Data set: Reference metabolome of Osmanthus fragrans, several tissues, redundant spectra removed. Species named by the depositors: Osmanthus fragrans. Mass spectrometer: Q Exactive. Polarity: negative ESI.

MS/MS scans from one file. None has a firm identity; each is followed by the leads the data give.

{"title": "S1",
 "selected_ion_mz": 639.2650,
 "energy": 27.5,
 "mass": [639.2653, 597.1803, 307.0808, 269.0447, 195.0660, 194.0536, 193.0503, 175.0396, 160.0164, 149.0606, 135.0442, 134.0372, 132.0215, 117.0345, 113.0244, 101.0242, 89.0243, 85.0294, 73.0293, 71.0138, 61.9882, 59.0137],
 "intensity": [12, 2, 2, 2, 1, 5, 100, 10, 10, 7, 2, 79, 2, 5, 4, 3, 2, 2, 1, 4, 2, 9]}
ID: Ion C31H43O14-, likely [M-H]- of C31H44O14; structure open. Confidence 0.75.

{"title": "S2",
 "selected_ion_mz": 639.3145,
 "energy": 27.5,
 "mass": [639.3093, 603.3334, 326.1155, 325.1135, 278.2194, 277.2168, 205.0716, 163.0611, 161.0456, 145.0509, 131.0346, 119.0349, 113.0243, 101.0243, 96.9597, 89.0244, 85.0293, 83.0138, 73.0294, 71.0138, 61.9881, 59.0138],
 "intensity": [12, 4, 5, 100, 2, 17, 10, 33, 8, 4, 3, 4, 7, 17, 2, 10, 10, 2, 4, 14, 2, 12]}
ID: Fragments with one fitting formula: 101.0243 C4H5O3-, 89.0244 C3H5O3-, 85.0293 C4H5O2-, 71.0138 C3H3O2-, 59.0138 C2H3O2-. No formula scored well. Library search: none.

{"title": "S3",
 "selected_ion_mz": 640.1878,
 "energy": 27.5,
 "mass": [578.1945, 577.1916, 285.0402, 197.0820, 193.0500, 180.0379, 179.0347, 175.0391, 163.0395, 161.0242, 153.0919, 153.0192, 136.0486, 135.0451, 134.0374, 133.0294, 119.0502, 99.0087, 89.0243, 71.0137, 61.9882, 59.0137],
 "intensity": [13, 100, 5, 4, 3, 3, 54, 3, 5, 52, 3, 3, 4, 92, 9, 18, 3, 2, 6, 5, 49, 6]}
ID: Fragments with one fitting formula: 89.0243 C3H5O3-, 59.0137 C2H3O2-. No formula scored well. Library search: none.

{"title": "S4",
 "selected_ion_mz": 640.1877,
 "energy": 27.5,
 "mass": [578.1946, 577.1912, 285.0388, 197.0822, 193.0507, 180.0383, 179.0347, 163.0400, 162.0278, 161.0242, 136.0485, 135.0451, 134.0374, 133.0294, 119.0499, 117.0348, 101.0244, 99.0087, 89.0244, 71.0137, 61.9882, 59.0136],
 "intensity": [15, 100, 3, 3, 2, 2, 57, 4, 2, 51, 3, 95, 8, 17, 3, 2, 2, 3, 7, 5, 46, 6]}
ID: Fragments with one fitting formula: 89.0244 C3H5O3-, 71.0137 C3H3O2-, 59.0136 C2H3O2-. No formula scored well. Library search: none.

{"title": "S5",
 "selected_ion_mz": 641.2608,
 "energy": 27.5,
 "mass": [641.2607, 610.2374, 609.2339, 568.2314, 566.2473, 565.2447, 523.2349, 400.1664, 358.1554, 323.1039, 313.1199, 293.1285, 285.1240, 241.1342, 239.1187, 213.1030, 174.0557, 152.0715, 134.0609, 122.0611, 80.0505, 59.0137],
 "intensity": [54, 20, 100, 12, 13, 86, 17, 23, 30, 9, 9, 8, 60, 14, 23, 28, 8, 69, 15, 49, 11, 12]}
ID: Composition C35H37N4O8-; not identified further.

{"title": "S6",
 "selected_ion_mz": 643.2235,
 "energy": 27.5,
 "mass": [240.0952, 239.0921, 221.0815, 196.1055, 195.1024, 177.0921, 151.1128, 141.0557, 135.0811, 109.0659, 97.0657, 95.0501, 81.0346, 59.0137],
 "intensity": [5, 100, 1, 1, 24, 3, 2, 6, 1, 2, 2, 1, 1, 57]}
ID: Fragments with one fitting formula: 141.0557 C7H9O3-, 59.0137 C2H3O2-. No formula scored well. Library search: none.

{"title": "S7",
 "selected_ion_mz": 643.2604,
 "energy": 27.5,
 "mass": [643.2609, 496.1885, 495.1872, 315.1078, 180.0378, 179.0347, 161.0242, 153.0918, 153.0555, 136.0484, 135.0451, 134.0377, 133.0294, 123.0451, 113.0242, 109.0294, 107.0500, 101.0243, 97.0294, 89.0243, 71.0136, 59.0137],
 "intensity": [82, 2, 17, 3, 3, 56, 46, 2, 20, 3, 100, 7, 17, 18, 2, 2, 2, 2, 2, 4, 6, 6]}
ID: Ion C30H43O15-, likely [M-H]- of C30H44O15; structure open. Confidence 0.76.

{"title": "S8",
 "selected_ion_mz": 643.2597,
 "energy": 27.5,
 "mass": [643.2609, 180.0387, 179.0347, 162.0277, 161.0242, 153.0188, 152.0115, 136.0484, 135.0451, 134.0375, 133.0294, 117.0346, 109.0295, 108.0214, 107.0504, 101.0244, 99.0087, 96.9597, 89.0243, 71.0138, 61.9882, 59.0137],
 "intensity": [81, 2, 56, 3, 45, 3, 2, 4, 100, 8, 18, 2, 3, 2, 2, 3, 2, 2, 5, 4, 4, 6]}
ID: Ion C30H43O15-, likely [M-H]- of C30H44O15; structure open. Confidence 0.76.
